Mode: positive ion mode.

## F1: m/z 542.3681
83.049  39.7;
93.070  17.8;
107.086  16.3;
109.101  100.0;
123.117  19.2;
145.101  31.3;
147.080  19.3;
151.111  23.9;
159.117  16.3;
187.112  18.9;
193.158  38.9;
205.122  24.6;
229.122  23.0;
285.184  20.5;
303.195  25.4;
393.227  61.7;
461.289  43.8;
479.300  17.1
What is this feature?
Ion C29H52NO8+, likely [M+NH4]+ of C29H48O8; structure open. Confidence 0.88. Retention 3.7 min.
Annotated peaks: 83.049: C5H7O+; 93.070: C7H9+; 107.086: C8H11+; 109.101: C8H13+; 123.117: C9H15+; 145.101: C11H13+; 147.080: C10H11O+; 151.111: C10H15O+; 159.117: C12H15+; 187.112: C13H15O+; 193.158: C13H21O+; 205.122: C13H17O2+; 229.122: C15H17O2+; 285.184: C19H25O2+; 461.289: C27H41O6+ (C2H11NO2 lost); 479.300: C27H43O7+ (C2H9NO lost)

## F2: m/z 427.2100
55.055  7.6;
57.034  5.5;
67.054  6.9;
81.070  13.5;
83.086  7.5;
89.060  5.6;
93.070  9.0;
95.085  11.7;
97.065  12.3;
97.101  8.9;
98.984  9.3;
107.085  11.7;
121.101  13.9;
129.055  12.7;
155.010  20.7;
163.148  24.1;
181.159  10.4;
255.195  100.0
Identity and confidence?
Low-mass fragments fit 163.148 C12H19+, 129.055 C6H9O3+, 121.101 C9H13+, 107.085 C8H11+, 97.101 C7H13+, 97.065 C6H9O+, 95.085 C7H11+, 93.070 C7H9+, 89.060 C4H9O2+, 83.086 C6H11+, 81.070 C6H9+, 67.054 C5H7+, 57.034 C3H5O+, 55.055 C4H7+. Candidate ion formulas, none certain: C18H36O9P+ (score 0.23, explains 97%). Retention 3.3 min.

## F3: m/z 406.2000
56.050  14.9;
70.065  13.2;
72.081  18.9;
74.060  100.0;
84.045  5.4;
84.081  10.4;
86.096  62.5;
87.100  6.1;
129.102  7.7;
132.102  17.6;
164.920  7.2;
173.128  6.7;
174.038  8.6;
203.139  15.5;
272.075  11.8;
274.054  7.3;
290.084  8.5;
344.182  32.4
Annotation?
Low-mass fragments fit 173.128 C8H17N2O2+, 132.102 C6H14NO2+, 86.096 C5H12N+, 84.081 C5H10N+, 84.045 C4H6NO+, 74.060 C3H8NO+, 72.081 C4H10N+, 70.065 C4H8N+, 56.050 C3H6N+. Often a marker: 86.096 (leucine or isoleucine immonium); isomers are possible. Candidate ion formulas, none certain: C17H32N3O6S+ (score 0.31, explains 77%). Retention 0.6 min.

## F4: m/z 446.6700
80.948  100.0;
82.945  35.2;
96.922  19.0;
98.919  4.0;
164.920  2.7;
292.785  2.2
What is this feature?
Reads as inorganic or metal-containing ion. Confidence 0.65. Retention 0.3 min.

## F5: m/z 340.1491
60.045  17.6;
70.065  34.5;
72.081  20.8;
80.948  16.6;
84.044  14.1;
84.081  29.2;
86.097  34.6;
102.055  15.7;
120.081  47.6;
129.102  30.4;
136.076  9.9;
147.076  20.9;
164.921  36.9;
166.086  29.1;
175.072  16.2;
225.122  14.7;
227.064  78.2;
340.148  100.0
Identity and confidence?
Ion formula probably C13H23N3NaO6+. Another ion of the same compound would help confirm this. Confidence 0.53. Retention 0.9 min.
Annotated peaks: 60.045: C2H6NO+; 70.065: C4H8N+; 72.081: C4H10N+; 84.044: C4H6NO+; 84.081: C5H10N+; 86.097: C5H12N+; 102.055: C4H8NO2+; 120.081: C8H10N+; 129.102: C6H13N2O+; 136.076: C8H10NO+; 147.076: C5H11N2O3+; 166.086: C9H12NO2+; 175.072: C6H11N2O4+; 227.064: C7H12N2NaO5+; 340.148: C13H23N3NaO6+ precursor

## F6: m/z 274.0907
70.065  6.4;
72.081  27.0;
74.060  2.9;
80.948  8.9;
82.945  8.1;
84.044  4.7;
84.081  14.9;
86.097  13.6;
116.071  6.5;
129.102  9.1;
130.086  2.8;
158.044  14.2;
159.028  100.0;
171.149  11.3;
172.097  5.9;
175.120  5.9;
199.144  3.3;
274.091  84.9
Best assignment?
Tentatively Deoxyadenosine, Nc1ncnc2c1ncn2C1CC(O)C(CO)O1 (C10H13N5O3, [M+Na]+). Another ion of the same compound would help confirm this. Confidence 0.54. Retention 0.4 min.
Annotated peaks: 70.065: C4H8N+; 72.081: C4H10N+; 84.044: C4H6NO+; 84.081: C5H10N+; 116.071: C5H10NO2+; 158.044: C5H5N5Na+; 159.028: C5H4N4NaO+; 274.091: C10H13N5NaO3+ precursor

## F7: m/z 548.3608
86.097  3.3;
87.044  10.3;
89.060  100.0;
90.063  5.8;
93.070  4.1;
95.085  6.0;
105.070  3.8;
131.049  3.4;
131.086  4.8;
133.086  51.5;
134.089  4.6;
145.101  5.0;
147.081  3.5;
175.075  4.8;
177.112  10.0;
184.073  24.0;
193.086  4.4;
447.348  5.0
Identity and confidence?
Low-mass fragments fit 95.085 C7H11+, 89.060 C4H9O2+, 87.044 C4H7O2+. Often a marker: 89.060 (polyethylene glycol unit); isomers are possible. Candidate ion formulas, none certain: C28H54NO7S+ (score 0.35, explains 92%). Retention 3.6 min.

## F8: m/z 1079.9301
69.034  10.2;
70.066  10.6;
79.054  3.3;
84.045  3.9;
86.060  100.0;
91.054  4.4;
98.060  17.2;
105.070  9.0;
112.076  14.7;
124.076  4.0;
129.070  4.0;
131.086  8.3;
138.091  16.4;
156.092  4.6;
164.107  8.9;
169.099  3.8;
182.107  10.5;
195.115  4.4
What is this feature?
Low-mass fragments fit 164.107 C10H14NO+, 131.086 C10H11+, 112.076 C6H10NO+, 105.070 C8H9+, 98.060 C5H8NO+, 86.060 C4H8NO+, 70.066 C4H8N+, 69.034 C4H5O+. Retention 2.9 min.

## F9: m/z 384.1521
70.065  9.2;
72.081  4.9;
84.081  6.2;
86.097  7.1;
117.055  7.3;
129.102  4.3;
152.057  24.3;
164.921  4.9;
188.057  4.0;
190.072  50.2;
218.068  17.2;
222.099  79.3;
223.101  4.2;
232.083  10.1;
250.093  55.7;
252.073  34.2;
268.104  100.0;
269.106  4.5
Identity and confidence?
Mass differences fit C6H10O5 to 222.099. Low-mass fragments fit 117.055 C5H9O3+, 86.097 C5H12N+, 84.081 C5H10N+, 70.065 C4H8N+. Retention 0.7 min.

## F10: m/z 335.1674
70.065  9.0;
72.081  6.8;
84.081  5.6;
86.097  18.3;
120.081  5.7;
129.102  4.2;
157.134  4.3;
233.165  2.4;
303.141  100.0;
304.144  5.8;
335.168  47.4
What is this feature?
Mass differences fit CH4O to 303.141. Low-mass fragments fit 120.081 C8H10N+, 86.097 C5H12N+, 84.081 C5H10N+, 72.081 C4H10N+, 70.065 C4H8N+. Often a marker: 86.097 (leucine or isoleucine immonium); isomers are possible. Retention 1.6 min.

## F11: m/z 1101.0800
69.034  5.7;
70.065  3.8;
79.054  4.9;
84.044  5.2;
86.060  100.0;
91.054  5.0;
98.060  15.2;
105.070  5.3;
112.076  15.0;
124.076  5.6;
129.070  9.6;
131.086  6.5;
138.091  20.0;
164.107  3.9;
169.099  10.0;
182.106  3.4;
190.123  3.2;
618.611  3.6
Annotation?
Low-mass fragments fit 138.091 C8H12NO+, 131.086 C10H11+, 129.070 C10H9+, 124.076 C7H10NO+, 112.076 C6H10NO+, 105.070 C8H9+, 98.060 C5H8NO+, 86.060 C4H8NO+, 84.044 C4H6NO+, 69.034 C4H5O+. Retention 3.2 min.

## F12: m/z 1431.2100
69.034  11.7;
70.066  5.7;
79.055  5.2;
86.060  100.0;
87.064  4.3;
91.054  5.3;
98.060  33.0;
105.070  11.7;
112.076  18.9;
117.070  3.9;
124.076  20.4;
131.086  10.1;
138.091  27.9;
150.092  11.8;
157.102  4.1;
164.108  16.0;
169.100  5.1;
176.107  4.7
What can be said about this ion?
Low-mass fragments fit 164.108 C10H14NO+, 150.092 C9H12NO+, 138.091 C8H12NO+, 131.086 C10H11+, 124.076 C7H10NO+, 112.076 C6H10NO+, 105.070 C8H9+, 98.060 C5H8NO+, 91.054 C7H7+, 86.060 C4H8NO+, 79.055 C6H7+, 70.066 C4H8N+, 69.034 C4H5O+. Retention 2.8 min.

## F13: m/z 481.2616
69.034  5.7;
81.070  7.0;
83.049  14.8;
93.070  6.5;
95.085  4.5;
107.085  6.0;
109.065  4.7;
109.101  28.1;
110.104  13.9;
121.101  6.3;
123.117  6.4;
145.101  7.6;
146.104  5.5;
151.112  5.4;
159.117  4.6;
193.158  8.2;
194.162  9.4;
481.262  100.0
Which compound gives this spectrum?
Likely decaethylene glycol, OCCOCCOCCOCCOCCOCCOCCOCCOCCOCCO (C20H42O11, [M+Na]+). Another ion of the same compound would help confirm this. Confidence 0.82. Retention 3.7 min.
Annotated peaks: 69.034: C4H5O+; 81.070: C6H9+; 83.049: C5H7O+; 93.070: C7H9+; 95.085: C7H11+; 107.085: C8H11+; 109.065: C7H9O+; 109.101: C8H13+; 121.101: C9H13+; 123.117: C9H15+; 145.101: C11H13+; 151.112: C10H15O+; 159.117: C12H15+; 193.158: C13H21O+; 481.262: C20H42NaO11+ precursor

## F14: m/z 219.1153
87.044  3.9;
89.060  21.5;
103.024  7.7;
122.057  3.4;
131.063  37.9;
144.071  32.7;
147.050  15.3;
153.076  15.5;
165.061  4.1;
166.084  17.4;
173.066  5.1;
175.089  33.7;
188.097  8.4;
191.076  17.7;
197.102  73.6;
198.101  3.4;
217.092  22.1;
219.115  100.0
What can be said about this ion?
Low-mass fragments fit 89.060 C4H9O2+, 87.044 C4H7O2+. Often a marker: 89.060 (polyethylene glycol unit); isomers are possible. Retention 1.9 min.

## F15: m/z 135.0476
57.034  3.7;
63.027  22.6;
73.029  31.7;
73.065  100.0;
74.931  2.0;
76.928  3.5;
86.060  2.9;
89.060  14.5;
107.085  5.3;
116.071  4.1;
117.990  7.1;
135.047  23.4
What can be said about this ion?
Ion C5H11O2S+, likely [M+H]+ of C5H10O2S; structure open. Confidence 0.88. Retention 0.8 min.
Annotated peaks: 63.027: C2H7S+ (C3H4O2 lost); 73.029: C3H5O2+ (C2H6S lost); 73.065: C4H9O+ (CH2OS lost); 89.060: C4H9O2+ (CH2S lost); 135.047: C5H11O2S+ precursor

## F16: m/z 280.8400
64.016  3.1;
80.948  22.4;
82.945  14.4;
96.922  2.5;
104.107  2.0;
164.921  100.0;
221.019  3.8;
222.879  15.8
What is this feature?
Reads as inorganic or metal-containing ion. Confidence 0.80. Retention 0.3 min.

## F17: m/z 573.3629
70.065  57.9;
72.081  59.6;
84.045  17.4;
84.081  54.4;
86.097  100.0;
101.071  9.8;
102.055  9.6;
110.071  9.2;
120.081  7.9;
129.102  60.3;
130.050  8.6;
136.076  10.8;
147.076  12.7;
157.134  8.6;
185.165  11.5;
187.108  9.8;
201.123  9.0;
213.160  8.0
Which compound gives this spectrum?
Low-mass fragments fit 157.134 C8H17N2O+, 147.076 C5H11N2O3+, 136.076 C8H10NO+, 130.050 C5H8NO3+, 129.102 C6H13N2O+, 120.081 C8H10N+, 110.071 C5H8N3+, 102.055 C4H8NO2+, 101.071 C4H9N2O+, 86.097 C5H12N+, 84.081 C5H10N+, 84.045 C4H6NO+, 72.081 C4H10N+, 70.065 C4H8N+. Often a marker: 86.097 (leucine or isoleucine immonium), 84.081 (lysine or pipecolate immonium), 84.045 (glutamate or glutamine fragment); isomers are possible. Retention 1.7 min.

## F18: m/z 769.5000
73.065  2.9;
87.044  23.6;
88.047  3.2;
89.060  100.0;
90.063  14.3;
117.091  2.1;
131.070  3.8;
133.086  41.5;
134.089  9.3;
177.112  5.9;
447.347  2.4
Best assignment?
Low-mass fragments fit 89.060 C4H9O2+, 87.044 C4H7O2+. Often a marker: 89.060 (polyethylene glycol unit); isomers are possible. Retention 2.3 min.

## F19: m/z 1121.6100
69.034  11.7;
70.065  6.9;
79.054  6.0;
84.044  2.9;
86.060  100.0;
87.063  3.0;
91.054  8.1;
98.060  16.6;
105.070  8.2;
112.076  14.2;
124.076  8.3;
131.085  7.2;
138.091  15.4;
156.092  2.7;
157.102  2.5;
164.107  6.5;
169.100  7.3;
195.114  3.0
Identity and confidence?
Low-mass fragments fit 164.107 C10H14NO+, 138.091 C8H12NO+, 131.085 C10H11+, 124.076 C7H10NO+, 112.076 C6H10NO+, 105.070 C8H9+, 98.060 C5H8NO+, 91.054 C7H7+, 86.060 C4H8NO+, 79.054 C6H7+, 70.065 C4H8N+, 69.034 C4H5O+. Retention 2.9 min.

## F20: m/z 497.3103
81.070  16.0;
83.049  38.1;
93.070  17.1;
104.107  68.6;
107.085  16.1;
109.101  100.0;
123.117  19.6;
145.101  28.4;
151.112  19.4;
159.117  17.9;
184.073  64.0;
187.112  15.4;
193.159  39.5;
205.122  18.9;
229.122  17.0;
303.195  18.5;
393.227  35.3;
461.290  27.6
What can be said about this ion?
Mass differences fit 2 H2O to 461.290. Low-mass fragments fit 159.117 C12H15+, 151.112 C10H15O+, 145.101 C11H13+, 123.117 C9H15+, 109.101 C8H13+, 107.085 C8H11+, 104.107 C5H14NO+, 93.070 C7H9+, 83.049 C5H7O+, 81.070 C6H9+. Often a marker: 104.107 (choline); isomers are possible. Retention 3.7 min.

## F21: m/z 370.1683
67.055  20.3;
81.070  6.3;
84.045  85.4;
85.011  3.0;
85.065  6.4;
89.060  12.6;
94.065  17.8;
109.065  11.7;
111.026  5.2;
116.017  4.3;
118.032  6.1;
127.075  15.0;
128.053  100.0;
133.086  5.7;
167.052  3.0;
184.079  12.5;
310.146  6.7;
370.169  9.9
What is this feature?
Ion C18H28NO5S+, likely [M+H]+ of C18H27NO5S; structure open. Confidence 0.83. Retention 2.6 min.
Annotated peaks: 67.055: C5H7+; 81.070: C6H9+; 84.045: C4H6NO+; 85.065: C5H9O+; 94.065: C6H8N+; 109.065: C7H9O+; 111.026: C6H7S+; 116.017: C4H6NOS+; 118.032: C4H8NOS+; 127.075: C7H11O2+; 128.053: C6H10NS+; 184.079: C9H14NOS+; 310.146: C16H24NO3S+ (C2H4O2 lost); 370.169: C18H28NO5S+ precursor

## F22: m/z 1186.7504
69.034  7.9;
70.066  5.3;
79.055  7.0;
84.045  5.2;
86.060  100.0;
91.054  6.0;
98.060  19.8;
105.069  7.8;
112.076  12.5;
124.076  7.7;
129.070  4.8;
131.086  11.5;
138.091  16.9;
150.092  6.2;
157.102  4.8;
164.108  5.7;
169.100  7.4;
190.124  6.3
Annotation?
Low-mass fragments fit 150.092 C9H12NO+, 138.091 C8H12NO+, 131.086 C10H11+, 124.076 C7H10NO+, 112.076 C6H10NO+, 105.069 C8H9+, 98.060 C5H8NO+, 91.054 C7H7+, 86.060 C4H8NO+, 84.045 C4H6NO+, 79.055 C6H7+, 70.066 C4H8N+, 69.034 C4H5O+. Retention 2.9 min.

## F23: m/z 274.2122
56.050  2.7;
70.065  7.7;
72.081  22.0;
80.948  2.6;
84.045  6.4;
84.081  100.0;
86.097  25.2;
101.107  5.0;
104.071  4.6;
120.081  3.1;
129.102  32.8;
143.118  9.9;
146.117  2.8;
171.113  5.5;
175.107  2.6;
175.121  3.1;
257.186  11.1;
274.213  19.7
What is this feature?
[M+H]+ of C13H27N3O3; a weak lead is 6-amino-2-[[(2S)-2-aminoheptanoyl]amino]hexanoic acid, CCCCCC(N)C(=O)NC(CCCCN)C(=O)O or something close to it. Confidence 0.51. Retention 0.7 min.
Annotated peaks: 70.065: C4H8N+; 72.081: C4H10N+; 84.045: C4H6NO+; 84.081: C5H10N+; 86.097: C5H12N+; 101.107: C5H13N2+; 104.071: C4H10NO2+; 129.102: C6H13N2O+; 143.118: C7H15N2O+; 171.113: C8H15N2O2+; 257.186: C13H25N2O3+ (NH3 lost); 274.213: C13H28N3O3+ precursor

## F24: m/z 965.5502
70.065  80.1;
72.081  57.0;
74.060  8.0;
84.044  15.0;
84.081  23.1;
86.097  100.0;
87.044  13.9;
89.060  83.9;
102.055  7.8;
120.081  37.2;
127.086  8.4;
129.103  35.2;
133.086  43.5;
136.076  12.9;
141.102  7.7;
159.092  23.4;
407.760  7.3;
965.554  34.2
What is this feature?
Low-mass fragments fit 159.092 C10H11N2+, 141.102 C7H13N2O+, 136.076 C8H10NO+, 129.103 C6H13N2O+, 127.086 C6H11N2O+, 120.081 C8H10N+, 102.055 C4H8NO2+, 89.060 C4H9O2+, 87.044 C4H7O2+, 86.097 C5H12N+, 84.081 C5H10N+, 84.044 C4H6NO+, 74.060 C3H8NO+, 72.081 C4H10N+, 70.065 C4H8N+. Often a marker: 159.092 (tryptophan immonium), 120.081 (phenylalanine immonium), 89.060 (polyethylene glycol unit); isomers are possible. Retention 2.5 min.

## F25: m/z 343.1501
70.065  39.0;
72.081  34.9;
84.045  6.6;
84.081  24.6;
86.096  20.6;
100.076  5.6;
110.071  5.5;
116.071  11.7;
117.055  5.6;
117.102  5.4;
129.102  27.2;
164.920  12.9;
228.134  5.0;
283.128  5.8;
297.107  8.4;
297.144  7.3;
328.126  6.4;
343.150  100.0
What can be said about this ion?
Mass differences fit CH2O2 to 297.144, C2H6O to 297.107, C2H4O2 to 283.128. Candidate ion formulas, none certain: C15H23N2O7+ (score 0.87, explains 84%). The first would be C15H22N2O7 as [M+H]+. Assuming C15H23N2O7+: assigned ions: 297.144 C14H21N2O5+, 297.107 C13H17N2O6+, 283.128 C13H19N2O5+, 129.102 C6H13N2O+, 117.102 C5H13N2O+, 117.055 C5H9O3+, 116.071 C5H10NO2+, 100.076 C5H10NO+, 86.096 C5H12N+, 84.081 C5H10N+, 84.045 C4H6NO+, 72.081 C4H10N+, 70.065 C4H8N+. Retention 0.5 min.

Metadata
Source given for the study: environmental samples
MS platform: Q Exactive
Preparation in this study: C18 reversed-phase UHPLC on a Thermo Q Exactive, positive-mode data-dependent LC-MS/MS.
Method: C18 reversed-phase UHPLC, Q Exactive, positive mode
Dataset: EMP 500 Metabolomics
